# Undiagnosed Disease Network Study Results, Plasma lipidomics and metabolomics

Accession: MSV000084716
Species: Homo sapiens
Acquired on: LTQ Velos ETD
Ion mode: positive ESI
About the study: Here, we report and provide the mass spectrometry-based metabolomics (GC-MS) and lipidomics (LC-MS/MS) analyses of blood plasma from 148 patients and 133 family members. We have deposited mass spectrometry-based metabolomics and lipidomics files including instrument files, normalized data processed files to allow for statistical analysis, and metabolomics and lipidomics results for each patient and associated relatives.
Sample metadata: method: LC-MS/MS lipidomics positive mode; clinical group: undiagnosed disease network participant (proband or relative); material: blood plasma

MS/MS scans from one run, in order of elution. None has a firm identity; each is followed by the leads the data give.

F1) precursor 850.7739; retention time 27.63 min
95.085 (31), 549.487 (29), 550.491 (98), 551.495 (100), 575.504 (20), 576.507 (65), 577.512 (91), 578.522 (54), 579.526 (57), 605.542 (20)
Ion formula C53H102NO6+; adduct and structure open. The selected precursor is its M+2 isotope peak.

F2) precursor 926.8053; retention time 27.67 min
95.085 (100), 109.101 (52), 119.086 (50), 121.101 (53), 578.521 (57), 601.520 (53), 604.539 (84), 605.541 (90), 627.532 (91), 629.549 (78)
Ion formula probably C59H106NO6+.

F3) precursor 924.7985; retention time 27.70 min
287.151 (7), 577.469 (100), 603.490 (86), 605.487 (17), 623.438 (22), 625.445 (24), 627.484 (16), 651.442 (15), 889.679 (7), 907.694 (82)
Ion formula C59H106NO6+; adduct and structure open. This scan alone may not settle the call.
